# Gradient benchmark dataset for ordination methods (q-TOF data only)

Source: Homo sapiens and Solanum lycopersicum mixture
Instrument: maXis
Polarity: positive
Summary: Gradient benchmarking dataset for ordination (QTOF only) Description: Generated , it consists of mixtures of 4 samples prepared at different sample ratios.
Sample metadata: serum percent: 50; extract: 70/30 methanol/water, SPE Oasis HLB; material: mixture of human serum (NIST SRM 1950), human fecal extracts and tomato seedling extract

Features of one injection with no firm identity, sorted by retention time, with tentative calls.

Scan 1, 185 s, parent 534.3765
big peaks (40-100%) at m/z 534.3787 [C31H52NO6+ precursor] 474.3563 [C29H48NO4+ (C2H4O2 lost)].
mid-size peaks (10-40%) at m/z 516.3702 475.3617 457.3501 456.3477 427.3202 [C28H43O3+] 317.2470 [C21H33O2+] 299.2366 [C21H31O+] 281.2260 [C21H29+].
small peaks (0-10%) at m/z 428.3242 300.2384 178.1237 161.1302.
Interpretation: Likely formula C31H51NO6 ([M+H]+, ion C31H52NO6+).

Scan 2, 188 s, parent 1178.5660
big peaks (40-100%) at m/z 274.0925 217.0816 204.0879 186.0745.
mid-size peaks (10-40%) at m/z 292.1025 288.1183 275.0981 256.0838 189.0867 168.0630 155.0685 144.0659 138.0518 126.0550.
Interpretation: Fragments with one fitting formula: 126.0550 C6H8NO2+. No confident formula. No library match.

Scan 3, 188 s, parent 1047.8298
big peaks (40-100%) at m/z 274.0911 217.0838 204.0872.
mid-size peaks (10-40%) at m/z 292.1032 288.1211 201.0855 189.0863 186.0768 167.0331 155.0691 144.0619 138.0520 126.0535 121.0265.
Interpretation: No confident formula. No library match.

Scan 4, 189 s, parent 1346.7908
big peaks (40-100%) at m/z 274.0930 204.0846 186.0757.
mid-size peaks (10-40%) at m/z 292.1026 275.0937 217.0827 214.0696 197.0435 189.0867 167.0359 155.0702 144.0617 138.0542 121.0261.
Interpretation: Fragments with one fitting formula: 155.0702 C8H11O3+. No confident formula. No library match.

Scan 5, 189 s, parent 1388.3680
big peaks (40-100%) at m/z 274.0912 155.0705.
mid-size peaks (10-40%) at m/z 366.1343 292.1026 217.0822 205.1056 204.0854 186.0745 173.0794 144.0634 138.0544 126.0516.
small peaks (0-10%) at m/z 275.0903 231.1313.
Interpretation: Fragments with one fitting formula: 138.0544 C7H8NO2+. No confident formula. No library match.

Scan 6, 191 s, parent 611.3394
big peaks (40-100%) at m/z 293.1852 [C16H25N2O3+] 180.1000 [C8H12N4O+•] 168.0999 [C7H12N4O+•] 150.0891 [C7H10N4+•].
mid-size peaks (10-40%) at m/z 294.1888 287.1396 [C19H17N3+•] 275.1761 126.0921.
small peaks (0-10%) at m/z 305.1469 [C16H21N2O4+] 301.1571 [C22H21O+] 276.1808 233.1649 [C14H21N2O+] 169.1063 151.0949.
Interpretation: Likely formula C33H46N4O7 ([M+H]+, ion C33H47N4O7+).

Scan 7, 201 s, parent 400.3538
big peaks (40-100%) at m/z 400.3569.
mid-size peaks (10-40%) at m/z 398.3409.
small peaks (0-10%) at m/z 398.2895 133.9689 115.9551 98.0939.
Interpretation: Ranked ion formulas (unconfirmed): C27H46NO+, score 0.65. If right, neutral C27H45NO, [M+H]+. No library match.

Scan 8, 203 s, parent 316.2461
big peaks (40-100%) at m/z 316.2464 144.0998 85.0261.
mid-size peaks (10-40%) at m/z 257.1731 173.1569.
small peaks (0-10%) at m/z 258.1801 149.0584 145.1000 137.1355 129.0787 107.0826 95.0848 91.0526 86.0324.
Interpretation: Best ion formula, uncertain: C17H34NO4+. A better scan would help confirm this. Much of the strong signal is not assigned to this ion.

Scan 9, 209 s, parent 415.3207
big peaks (40-100%) at m/z 398.3405 273.2209 [C19H29O+] 255.2100 [C19H27+] 161.1320 [C12H17+].
mid-size peaks (10-40%) at m/z 399.3422 274.2238 256.2141 159.1161 [C12H15+] 147.1157 [C11H15+] 126.1271.
small peaks (0-10%) at m/z 162.1359 145.1010 [C11H13+] 124.1110 114.0890.
Interpretation: Likely formula C27H42O3 ([M+H]+, ion C27H43O3+).
Ranked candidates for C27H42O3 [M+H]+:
CC1COC23OC4CC5C6CCC7CC(O)CCC7(C)C6CCC5(C)C4C2(C)C3C1: 7%
CC1C=CC2(OC1)OC1CC3C4CCC5CC(O)CCC5(C)C4CCC3(C)C1C2C (in silico): 5%
something else: 88%

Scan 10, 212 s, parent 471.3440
big peaks (40-100%) at m/z 414.3356 273.2207 [C19H29O+] 255.2102 [C19H27+].
mid-size peaks (10-40%) at m/z 385.3122 205.1556 201.1601 187.1472 [C14H19+] 163.1095 161.1326 [C12H17+] 159.1165 [C12H15+] 149.0962 [C10H13O+] 147.1165 [C11H15+] 145.1012 [C11H13+] 107.0836.
Interpretation: Likely formula C30H46O4 ([M+H]+, ion C30H47O4+).
Ranked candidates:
Gypsogenin, CC1(C)CCC2(C(=O)O)CCC3(C)C(=CCC4C5(C)CCC(O)C(C)(C=O)C5CCC43C)C2C1 as [M+H]+: 12%
Lantic acid, CC1CCC2(C(=O)O)CCC3(C)C(=CCC4C56CCC(O)(OC5)C(C)(C)C6CCC43C)C2C1C as [M+H]+: 11%
euscaphic acid, CC1CCC2(C(=O)O)CCC3(C)C(=CCC4C5(C)CC(O)C(O)C(C)(C)C5CCC43C)C2C1(C)O as [M+H-H2O]+: 8%
Lantanolic acid, CC1(C)CCC2(C(=O)O)CCC3(C)C(=CCC4C56CCC(O)(OC5)C(C)(C)C6CCC43C)C2C1 as [M+H]+: 5%
something else: 64%

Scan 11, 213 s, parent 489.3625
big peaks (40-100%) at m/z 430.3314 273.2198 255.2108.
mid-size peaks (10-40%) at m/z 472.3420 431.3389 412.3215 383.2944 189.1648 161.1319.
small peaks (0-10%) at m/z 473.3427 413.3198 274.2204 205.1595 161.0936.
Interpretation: Fragments with one fitting formula: 161.1319 C12H17+. No confident formula. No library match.

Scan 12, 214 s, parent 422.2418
big peaks (40-100%) at m/z 168.1006 [C9H14NO2+] 130.0640 [C9H8N+].
mid-size peaks (10-40%) at m/z 286.0249 180.1013 [C10H14NO2+].
small peaks (0-10%) at m/z 295.1436 293.1854 [C16H25N2O3+] 288.0289 287.0294 275.1719 258.0305 181.1046 150.0913 [C9H12NO+] 131.0667 108.0790.
Interpretation: Best ion formula, uncertain: C25H32N3O3+.

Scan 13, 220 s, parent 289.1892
big peaks (40-100%) at m/z 258.1729 [C16H22N2O+•] 257.1653 243.1483 [C15H19N2O+ (C2H6O lost)] 228.1252 [C14H16N2O+•] 213.1016.
mid-size peaks (10-40%) at m/z 259.1428 [C15H19N2O2+ (C2H6 lost)] 244.1634 242.1497 229.1295 227.1186 214.1039 200.0880 199.1323 199.0875.
Interpretation: Best ion formula, uncertain: C17H25N2O2+. A better scan would help confirm this.

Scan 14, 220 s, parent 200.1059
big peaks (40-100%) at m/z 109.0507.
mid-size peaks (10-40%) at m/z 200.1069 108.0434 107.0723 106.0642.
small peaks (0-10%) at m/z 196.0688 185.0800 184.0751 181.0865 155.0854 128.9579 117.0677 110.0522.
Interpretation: Ion formula C13H14NO+; adduct and structure open. A better scan would help confirm this. Much of the strong signal is not assigned to this ion.

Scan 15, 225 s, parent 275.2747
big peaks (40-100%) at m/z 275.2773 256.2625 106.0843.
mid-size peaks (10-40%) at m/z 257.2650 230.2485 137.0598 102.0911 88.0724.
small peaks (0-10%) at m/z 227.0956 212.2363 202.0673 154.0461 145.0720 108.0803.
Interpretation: No confident formula. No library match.

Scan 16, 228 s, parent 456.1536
big peaks (40-100%) at m/z 263.0817 [C16H11N2O2+].
mid-size peaks (10-40%) at m/z 309.0865 [C17H13N2O4+] 281.0917 [C16H13N2O3+] 264.0850.
small peaks (0-10%) at m/z 399.3221 310.0918 291.0800 282.0967 235.0823 185.1334 173.1353 121.0976 107.0883 105.0700.
Interpretation: Likely formula C26H21N3O5 ([M+H]+, ion C26H22N3O5+).
Ranked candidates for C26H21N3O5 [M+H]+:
O=C(NC(Cc1ccccc1)C(=O)O)c1cc2c([nH]c3ccccc32)c(-c2ccc(CO)o2)n1 (in silico): 21%
something else: 79%

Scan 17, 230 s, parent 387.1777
big peaks (40-100%) at m/z 105.0687 [C8H9+].
mid-size peaks (10-40%) at m/z 121.0630 106.0720.
small peaks (0-10%) at m/z 119.0466 103.0534 [C8H7+] 93.0689 [C7H9+] 91.0532.
Interpretation: [M+H]+ of C22H26O6; a weak lead is Cc1ccc(C2OC3COC(c4ccc(C)cc4)OC3C(C(O)CO)O2)cc1 or something close to it.
Ranked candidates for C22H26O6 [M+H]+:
Cc1ccc(C2OC3COC(c4ccc(C)cc4)OC3C(C(O)CO)O2)cc1: 32%
Cc1ccc(C2OCC(C3OC(c4ccc(C)cc4)OC3C(O)CO)O2)cc1: 5%
Cc1ccc(C2OCC(C(O)C(O)C3COC(c4ccc(C)cc4)O3)O2)cc1: 4%
something else: 59%

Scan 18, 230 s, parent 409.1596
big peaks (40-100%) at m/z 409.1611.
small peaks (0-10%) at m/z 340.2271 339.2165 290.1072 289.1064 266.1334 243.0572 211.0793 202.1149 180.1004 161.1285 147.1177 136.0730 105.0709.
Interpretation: Ion formula C22H26NaO6+; adduct and structure open. Another ion of the same compound would help confirm this.

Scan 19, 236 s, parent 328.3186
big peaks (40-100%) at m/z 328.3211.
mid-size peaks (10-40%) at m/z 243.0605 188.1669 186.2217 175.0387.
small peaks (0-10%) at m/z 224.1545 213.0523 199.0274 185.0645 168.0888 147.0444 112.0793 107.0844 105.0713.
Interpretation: Ion formula C20H42NO2+; adduct and structure open.

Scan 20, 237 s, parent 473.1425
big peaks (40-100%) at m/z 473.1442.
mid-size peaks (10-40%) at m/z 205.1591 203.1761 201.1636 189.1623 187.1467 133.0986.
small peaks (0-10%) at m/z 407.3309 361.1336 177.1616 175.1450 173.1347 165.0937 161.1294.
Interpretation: Ion formula C22H27ClN2NaO6+; adduct and structure open. Another ion of the same compound would help confirm this.

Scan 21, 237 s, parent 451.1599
big peaks (40-100%) at m/z 334.0842 [C17H17ClNO4+] 288.0411 [C15H11ClNO3+] 260.0487 208.0599 [C10H10NO4+] 176.0345.
mid-size peaks (10-40%) at m/z 419.1385 336.0804 316.0758 [C20H13ClN2+•] 290.0414 [C11H13ClNO6+] 270.0322 244.0497 243.0450 214.0387 [C10H11ClO3+•] 86.0571.
Interpretation: [M+H]+ of C22H27ClN2O6; a weak lead is N-acetylamlodipine, CCOC(=O)C1=C(COCCNC(C)=O)NC(C)=C(C(=O)OC)C1c1ccccc1Cl or something close to it.
Ranked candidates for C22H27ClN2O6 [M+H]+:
N-acetylamlodipine, CCOC(=O)C1=C(COCCNC(C)=O)NC(C)=C(C(=O)OC)C1c1ccccc1Cl: 44%
something else: 56%

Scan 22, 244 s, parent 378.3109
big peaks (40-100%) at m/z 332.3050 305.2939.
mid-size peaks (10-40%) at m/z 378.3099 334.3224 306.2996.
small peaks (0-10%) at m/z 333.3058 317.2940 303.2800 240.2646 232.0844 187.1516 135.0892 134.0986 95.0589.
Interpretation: Losses from the precursor: CO2 to 334.3224. Ranked ion formulas (unconfirmed): C20H45NO3P+, score 0.19. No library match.

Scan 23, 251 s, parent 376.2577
big peaks (40-100%) at m/z 376.2595 [C21H34N3O3+ precursor] 302.1856 [C17H24N3O2+ (C4H10O lost)].
mid-size peaks (10-40%) at m/z 293.1864 [C19H23N3+•] 292.2015 [C16H26N3O2+ (C5H8O lost)] 275.1764 218.1295 [C14H18O2+•] 209.1275 [C11H17N2O2+].
small peaks (0-10%) at m/z 303.1903 219.1110 [C12H15N2O2+] 210.1309 208.1444 [C11H18N3O+] 147.1162 [C11H15+] 135.1146 133.0995.
Interpretation: [M+H]+ of C21H33N3O3; a weak lead is CC(C)(C)C(=O)Nc1cc(NC(=O)C(C)(C)C)cc(NC(=O)C(C)(C)C)c1 or something close to it.
Ranked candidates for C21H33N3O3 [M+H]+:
CC(C)(C)C(=O)Nc1cc(NC(=O)C(C)(C)C)cc(NC(=O)C(C)(C)C)c1: 39%
something else: 61%

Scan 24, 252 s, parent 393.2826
big peaks (40-100%) at m/z 376.2592 [C21H34N3O3+ (NH3 lost)].
mid-size peaks (10-40%) at m/z 377.2614 302.1846.
small peaks (0-10%) at m/z 376.1832 303.1953 293.1852 [C16H25N2O3+] 292.1995 [C16H26N3O2+] 275.1754 218.1276 209.1281 [C11H17N2O2+].
Interpretation: [M+NH4]+ of C21H33N3O3; a weak lead is CC(C)(C)C(=O)Nc1cc(NC(=O)C(C)(C)C)cc(NC(=O)C(C)(C)C)c1 or something close to it. Class: Benzene and substituted derivatives.
Ranked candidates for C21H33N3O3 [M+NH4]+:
CC(C)(C)C(=O)Nc1cc(NC(=O)C(C)(C)C)cc(NC(=O)C(C)(C)C)c1: 39%
N-[3,5-bis(2-methylbutanoylamino)phenyl]-2-methylbutanamide, CCC(C)C(=O)Nc1cc(NC(=O)C(C)CC)cc(NC(=O)C(C)CC)c1: 5%
something else: 56%

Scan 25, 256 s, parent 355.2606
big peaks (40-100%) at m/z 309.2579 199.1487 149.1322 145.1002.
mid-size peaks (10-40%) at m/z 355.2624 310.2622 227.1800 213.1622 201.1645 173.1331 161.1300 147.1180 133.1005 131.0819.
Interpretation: Ion formula C24H35O2+; adduct and structure open. Possibly formed in the source.

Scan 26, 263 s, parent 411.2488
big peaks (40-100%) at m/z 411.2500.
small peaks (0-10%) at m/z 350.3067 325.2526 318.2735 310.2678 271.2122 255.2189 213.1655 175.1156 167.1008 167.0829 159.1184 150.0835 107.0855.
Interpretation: Ion formula C24H36NaO4+; adduct and structure open. Another ion of the same compound would help confirm this.

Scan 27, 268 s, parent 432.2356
big peaks (40-100%) at m/z 135.0795 [C9H11O+] 119.0850 [C9H11+].
mid-size peaks (10-40%) at m/z 289.2176 255.2076 215.1772 161.1275 147.1169 [C11H15+] 145.0986 117.0659 107.0837.
small peaks (0-10%) at m/z 129.0562 120.0798 [C8H10N+] 111.0411 108.0856.
Interpretation: Best ion formula, uncertain: C24H34NO6+.

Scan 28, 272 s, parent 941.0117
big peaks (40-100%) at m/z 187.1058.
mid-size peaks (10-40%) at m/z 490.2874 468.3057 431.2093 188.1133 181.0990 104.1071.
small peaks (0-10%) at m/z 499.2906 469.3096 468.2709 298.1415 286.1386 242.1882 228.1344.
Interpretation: Fragments with one fitting formula: 104.1071 C5H14NO+. Commonly read as 104.1071 (choline), though other structures fit. No confident formula. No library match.

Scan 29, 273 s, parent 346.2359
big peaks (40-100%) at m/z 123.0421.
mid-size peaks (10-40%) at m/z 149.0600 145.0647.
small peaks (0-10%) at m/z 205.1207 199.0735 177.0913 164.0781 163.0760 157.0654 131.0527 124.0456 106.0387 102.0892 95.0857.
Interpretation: Best ion formula, uncertain: C21H32NO3+. A better scan would help confirm this. Much of the strong signal is not assigned to this ion.
